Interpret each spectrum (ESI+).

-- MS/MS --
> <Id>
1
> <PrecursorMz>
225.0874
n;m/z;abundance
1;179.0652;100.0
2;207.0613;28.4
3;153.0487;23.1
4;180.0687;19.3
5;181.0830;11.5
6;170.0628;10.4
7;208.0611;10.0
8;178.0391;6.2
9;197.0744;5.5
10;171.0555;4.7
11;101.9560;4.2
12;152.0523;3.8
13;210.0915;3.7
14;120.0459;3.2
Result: Tentative composition C13H10N3O+. The selected precursor is its M+1 isotope peak. Elutes at 178 s.

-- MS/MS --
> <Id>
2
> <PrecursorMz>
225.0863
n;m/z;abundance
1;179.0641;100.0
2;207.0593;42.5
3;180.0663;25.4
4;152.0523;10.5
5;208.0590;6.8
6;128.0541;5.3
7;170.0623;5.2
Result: Tentative composition C13H10N3O+. The selected precursor is its M+1 isotope peak. Elutes at 196 s.

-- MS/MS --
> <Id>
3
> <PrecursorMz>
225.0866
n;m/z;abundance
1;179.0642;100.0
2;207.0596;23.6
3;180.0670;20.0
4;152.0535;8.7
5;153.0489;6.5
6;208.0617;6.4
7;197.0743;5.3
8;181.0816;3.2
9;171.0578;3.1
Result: Tentative composition C13H10N3O+. The selected precursor is its M+1 isotope peak. Elutes at 202 s.

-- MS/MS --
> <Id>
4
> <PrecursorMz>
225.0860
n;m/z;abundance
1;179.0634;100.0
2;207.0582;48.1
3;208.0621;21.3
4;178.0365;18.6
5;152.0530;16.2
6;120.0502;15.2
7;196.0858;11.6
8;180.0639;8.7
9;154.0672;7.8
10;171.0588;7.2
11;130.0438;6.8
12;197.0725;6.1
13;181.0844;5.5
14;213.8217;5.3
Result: The ion is C13H10N3O+. The selected precursor is its M+1 isotope peak. Elutes at 186 s.

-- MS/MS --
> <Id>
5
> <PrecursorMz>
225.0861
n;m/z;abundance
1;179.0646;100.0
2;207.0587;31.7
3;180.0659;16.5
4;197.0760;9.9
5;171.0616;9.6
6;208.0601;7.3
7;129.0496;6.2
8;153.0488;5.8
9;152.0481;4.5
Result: The ion is C13H10N3O+. The selected precursor is its M+1 isotope peak. Elutes at 194 s.

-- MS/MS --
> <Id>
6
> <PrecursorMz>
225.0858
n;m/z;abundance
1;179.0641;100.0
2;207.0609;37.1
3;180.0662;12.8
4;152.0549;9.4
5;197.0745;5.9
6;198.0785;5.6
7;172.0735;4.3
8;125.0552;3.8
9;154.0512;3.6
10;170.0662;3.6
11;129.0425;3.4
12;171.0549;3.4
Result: Tentative composition C13H10N3O+. The selected precursor is its M+1 isotope peak. Elutes at 205 s.

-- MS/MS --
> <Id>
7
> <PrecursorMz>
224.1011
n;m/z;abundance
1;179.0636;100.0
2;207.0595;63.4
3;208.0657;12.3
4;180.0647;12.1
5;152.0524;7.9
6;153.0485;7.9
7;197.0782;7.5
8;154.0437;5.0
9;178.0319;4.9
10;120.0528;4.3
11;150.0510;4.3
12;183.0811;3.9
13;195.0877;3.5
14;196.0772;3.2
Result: Tentative composition C13H11N4+. The selected precursor is its M+1 isotope peak. Elutes at 183 s.

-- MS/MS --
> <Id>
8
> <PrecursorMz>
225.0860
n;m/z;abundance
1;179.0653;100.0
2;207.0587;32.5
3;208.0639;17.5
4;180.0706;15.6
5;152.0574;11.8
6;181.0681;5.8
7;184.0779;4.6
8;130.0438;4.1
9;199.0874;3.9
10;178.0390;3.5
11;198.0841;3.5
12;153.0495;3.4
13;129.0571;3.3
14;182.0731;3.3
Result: Tentative composition C13H10N3O+. The selected precursor is its M+1 isotope peak. Elutes at 192 s.

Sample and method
Sample origin: Pseudomonas aeruginosa
Acquired on: microTOF LC
Preparation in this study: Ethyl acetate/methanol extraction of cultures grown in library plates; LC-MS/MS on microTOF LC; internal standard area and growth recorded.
Extract: ethyl acetate/methanol
Strain: PA14
Genotype: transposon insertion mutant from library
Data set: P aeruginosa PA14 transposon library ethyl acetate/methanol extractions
